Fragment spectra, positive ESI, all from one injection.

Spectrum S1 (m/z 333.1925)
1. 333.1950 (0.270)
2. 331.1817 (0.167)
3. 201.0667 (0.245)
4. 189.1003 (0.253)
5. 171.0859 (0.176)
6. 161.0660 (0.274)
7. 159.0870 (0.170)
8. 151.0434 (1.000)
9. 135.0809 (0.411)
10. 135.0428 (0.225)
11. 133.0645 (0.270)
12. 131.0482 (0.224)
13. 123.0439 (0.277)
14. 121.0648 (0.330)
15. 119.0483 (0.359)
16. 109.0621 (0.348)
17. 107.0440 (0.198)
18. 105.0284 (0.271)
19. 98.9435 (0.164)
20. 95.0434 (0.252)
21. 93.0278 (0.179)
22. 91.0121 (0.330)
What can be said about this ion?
Small ions: 135.0809 C9H11O+, 123.0439 C7H7O2+, 121.0648 C8H9O+. Elutes at 3.3 min.

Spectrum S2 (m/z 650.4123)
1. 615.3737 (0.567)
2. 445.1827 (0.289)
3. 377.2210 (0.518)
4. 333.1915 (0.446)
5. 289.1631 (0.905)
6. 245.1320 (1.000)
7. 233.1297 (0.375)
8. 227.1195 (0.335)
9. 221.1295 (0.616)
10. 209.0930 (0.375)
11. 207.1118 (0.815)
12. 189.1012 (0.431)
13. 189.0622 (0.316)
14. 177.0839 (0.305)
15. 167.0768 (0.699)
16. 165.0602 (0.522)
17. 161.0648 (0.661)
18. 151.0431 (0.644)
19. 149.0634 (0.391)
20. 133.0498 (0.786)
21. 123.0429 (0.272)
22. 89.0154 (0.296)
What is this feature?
Neutral losses: H2O + NH3 to 615.3737. Small ions: 133.0498 C5H9O4+. Elutes at 3.0 min.

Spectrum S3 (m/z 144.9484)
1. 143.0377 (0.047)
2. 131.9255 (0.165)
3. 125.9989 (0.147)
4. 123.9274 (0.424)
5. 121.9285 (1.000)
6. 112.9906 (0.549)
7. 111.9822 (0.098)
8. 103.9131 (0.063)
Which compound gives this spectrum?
Reads as inorganic or metal-containing ion. Elutes at 4.8 min.

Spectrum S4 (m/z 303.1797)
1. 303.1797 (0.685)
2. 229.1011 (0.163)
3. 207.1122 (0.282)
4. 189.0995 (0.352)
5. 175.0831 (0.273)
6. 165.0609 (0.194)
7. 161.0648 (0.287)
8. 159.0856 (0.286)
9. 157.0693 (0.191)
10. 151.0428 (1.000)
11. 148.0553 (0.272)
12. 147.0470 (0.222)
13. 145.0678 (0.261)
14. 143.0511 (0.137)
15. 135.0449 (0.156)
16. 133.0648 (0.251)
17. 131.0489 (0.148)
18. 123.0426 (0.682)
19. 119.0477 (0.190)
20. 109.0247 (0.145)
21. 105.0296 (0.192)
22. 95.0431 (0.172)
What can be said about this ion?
No confident match or formula. Elutes at 3.3 min.

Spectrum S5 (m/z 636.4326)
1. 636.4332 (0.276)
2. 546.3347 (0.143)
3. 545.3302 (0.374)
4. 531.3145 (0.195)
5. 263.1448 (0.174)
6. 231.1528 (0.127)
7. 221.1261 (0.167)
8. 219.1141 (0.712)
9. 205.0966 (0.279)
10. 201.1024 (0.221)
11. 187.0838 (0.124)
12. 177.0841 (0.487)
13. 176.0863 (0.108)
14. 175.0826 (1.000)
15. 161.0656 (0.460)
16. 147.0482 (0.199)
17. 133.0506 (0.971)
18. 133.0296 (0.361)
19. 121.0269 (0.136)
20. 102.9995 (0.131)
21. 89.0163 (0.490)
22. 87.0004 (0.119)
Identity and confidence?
Small ions: 133.0506 C6H5N4+. Elutes at 3.1 min.

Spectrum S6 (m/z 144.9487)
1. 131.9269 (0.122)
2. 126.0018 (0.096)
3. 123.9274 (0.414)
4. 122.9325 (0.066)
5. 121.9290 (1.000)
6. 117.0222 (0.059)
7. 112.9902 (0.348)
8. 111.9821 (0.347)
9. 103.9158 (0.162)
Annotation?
Reads as inorganic or metal-containing ion. Elutes at 4.8 min.

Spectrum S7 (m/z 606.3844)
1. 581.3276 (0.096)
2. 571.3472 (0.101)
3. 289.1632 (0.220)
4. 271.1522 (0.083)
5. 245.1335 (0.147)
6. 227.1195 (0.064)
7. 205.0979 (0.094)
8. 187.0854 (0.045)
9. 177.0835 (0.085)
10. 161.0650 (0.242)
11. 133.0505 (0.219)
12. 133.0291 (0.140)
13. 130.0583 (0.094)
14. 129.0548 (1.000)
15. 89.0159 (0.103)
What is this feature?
Neutral losses: H2O + NH3 to 571.3472. Small ions: 133.0505 C6H5N4+, 129.0548 C6H9O3+. Elutes at 2.9 min.

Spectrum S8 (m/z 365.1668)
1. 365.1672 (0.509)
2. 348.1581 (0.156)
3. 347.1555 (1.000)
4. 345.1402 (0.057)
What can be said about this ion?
Neutral losses: H2O to 347.1555. Formula candidates: C13H25N4O8+ 0.47; C24H26ClO+ 0.36. Elutes at 2.2 min.

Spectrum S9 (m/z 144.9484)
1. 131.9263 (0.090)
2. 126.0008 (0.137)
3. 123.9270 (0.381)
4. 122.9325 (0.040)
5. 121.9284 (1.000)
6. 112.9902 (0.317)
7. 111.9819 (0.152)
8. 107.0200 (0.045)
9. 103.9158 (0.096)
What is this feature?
Reads as inorganic or metal-containing ion. Elutes at 4.8 min.

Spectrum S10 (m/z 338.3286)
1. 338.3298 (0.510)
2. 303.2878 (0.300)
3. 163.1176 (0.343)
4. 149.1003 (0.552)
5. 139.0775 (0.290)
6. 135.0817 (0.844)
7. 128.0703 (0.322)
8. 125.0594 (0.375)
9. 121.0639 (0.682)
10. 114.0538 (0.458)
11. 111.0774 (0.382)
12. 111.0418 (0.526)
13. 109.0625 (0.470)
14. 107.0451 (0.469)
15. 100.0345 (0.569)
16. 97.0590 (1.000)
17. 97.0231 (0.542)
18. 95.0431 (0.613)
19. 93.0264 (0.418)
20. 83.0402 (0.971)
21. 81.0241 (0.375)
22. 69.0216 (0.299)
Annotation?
Small ions: 128.0703 C6H10NO2+, 125.0594 C7H9O2+. Elutes at 4.4 min.

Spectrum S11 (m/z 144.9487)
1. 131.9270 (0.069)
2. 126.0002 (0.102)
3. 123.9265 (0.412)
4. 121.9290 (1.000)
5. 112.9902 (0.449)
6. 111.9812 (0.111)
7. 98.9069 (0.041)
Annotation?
Reads as inorganic or metal-containing ion. Elutes at 4.7 min.

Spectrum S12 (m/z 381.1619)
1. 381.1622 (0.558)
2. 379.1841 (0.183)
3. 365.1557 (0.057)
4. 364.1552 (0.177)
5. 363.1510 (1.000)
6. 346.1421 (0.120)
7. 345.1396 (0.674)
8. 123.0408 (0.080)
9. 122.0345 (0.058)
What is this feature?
Neutral losses: H2O to 363.1510, 2 H2O to 345.1396. Small ions: 122.0345 C5H4N3O+. Formula candidates: C13H25N4O9+ 0.22. Elutes at 2.1 min.

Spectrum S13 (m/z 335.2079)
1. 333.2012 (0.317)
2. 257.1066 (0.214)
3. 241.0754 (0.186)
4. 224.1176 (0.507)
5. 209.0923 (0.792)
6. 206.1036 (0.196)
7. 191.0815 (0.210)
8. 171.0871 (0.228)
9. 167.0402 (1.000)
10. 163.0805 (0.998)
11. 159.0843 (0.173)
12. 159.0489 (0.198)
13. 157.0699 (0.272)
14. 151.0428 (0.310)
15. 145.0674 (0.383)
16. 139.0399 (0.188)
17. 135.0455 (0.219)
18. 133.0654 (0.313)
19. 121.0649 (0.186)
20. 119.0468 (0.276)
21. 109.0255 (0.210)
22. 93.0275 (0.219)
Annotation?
Small ions: 171.0871 C6H11N4O2+, 121.0649 C8H9O+. Elutes at 2.6 min.

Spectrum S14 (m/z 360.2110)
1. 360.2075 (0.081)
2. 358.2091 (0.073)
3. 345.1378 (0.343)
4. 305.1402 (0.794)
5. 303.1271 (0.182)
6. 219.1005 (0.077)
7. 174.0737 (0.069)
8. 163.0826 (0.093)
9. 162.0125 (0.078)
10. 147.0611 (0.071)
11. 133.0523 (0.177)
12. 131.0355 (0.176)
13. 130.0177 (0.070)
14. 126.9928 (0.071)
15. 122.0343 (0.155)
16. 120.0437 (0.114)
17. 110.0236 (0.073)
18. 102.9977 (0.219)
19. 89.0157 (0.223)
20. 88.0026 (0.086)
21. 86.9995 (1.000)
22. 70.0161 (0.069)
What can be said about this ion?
Small ions: 122.0343 C5H4N3O+, 110.0236 C5H4NO2+. Elutes at 2.2 min.

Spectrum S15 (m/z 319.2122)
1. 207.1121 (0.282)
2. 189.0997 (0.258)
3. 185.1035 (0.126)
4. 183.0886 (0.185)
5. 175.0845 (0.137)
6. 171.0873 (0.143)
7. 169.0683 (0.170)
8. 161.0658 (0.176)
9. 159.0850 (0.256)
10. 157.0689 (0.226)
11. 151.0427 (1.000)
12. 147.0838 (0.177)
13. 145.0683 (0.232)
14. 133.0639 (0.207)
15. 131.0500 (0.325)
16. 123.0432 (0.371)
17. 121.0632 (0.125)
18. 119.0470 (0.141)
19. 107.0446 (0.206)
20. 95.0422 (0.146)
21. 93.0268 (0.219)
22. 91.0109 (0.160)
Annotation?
Small ions: 171.0873 C6H11N4O2+. Elutes at 3.2 min.

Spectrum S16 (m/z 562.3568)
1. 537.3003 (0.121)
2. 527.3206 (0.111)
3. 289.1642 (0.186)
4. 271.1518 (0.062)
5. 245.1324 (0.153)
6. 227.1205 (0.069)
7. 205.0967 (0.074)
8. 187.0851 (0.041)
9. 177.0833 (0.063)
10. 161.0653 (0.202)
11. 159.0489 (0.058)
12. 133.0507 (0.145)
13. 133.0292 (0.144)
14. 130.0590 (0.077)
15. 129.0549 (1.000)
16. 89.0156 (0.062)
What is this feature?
Small ions: 133.0507 C6H5N4+, 129.0549 C6H9O3+. Elutes at 2.9 min.

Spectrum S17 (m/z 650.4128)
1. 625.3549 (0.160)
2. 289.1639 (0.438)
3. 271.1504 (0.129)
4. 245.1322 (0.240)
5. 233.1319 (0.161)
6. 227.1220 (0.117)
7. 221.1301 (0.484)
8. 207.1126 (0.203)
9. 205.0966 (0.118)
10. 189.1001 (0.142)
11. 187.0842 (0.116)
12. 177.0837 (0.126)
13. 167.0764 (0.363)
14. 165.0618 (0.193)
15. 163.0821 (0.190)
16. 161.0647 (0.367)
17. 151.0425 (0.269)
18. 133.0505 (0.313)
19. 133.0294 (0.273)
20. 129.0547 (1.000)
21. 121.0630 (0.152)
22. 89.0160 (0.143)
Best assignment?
Small ions: 133.0505 C6H5N4+, 129.0547 C6H9O3+. Elutes at 2.9 min.

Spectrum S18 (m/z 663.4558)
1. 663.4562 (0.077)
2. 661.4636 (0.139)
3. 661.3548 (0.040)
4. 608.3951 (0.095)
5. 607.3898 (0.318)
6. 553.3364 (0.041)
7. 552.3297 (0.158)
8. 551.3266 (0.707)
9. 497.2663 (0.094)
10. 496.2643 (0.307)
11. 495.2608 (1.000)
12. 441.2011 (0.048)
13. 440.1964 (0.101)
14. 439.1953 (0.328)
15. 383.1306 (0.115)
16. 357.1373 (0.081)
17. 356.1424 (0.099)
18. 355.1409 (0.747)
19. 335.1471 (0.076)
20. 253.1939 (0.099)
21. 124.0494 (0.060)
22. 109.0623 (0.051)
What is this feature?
Ion formula C42H64O4P+; adduct and structure open. This scan alone may not settle the call. Much of the strong signal is not assigned to this ion. Elutes at 4.8 min.

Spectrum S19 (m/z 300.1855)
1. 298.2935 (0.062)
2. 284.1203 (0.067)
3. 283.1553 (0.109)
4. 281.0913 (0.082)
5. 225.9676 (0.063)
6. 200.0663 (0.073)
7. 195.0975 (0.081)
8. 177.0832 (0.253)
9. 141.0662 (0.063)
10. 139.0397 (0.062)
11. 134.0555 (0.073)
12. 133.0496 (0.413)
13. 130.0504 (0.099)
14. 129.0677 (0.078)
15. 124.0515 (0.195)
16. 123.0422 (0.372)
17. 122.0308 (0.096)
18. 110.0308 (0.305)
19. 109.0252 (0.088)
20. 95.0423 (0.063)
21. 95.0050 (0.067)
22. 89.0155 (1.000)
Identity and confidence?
Not annotated. Elutes at 2.2 min.

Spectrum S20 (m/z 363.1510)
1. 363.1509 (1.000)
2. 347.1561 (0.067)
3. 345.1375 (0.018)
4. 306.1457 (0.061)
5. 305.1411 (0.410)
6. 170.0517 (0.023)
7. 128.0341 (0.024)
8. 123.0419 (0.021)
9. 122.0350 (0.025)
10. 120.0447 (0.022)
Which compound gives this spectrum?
Small ions: 128.0341 C5H6NO3+, 122.0350 C5H4N3O+. Elutes at 2.3 min.

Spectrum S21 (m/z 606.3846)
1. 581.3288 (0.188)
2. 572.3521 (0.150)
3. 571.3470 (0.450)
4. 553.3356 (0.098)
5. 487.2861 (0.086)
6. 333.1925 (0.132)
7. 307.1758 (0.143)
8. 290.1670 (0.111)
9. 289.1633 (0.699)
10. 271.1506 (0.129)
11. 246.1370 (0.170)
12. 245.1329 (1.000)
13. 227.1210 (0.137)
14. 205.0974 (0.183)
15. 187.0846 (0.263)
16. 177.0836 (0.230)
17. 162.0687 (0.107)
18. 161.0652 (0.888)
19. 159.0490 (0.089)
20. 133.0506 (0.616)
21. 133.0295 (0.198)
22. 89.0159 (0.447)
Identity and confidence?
Neutral losses: H2O + NH3 to 571.3470. Small ions: 133.0506 C6H5N4+. Elutes at 2.9 min.

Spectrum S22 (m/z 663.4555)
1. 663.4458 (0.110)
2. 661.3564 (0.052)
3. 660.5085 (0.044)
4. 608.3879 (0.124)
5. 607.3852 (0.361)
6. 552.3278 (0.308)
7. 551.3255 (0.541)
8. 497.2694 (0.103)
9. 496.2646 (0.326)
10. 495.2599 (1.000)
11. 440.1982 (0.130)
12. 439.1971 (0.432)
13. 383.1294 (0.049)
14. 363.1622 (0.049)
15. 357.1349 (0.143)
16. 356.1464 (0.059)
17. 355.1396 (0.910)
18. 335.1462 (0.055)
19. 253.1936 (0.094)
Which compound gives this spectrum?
Tentatively Tris(2,4-di-tert-butylphenyl)phosphate, CC(C)(C)c1ccc(OP(=O)(Oc2ccc(C(C)(C)C)cc2C(C)(C)C)Oc2ccc(C(C)(C)C)cc2C(C)(C)C)c(C(C)(C)C)c1 (C42H63O4P, [M+H]+). Much of the strong signal is not assigned to this ion. Elutes at 4.8 min.

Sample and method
Source: Pseudo-nitzschia multistriata
MS platform: impact HD
Material: culture supernatant (exometabolome)
Extract: methanol; C18 solid phase extraction
Title: Pseudo-nitzschia multistriata
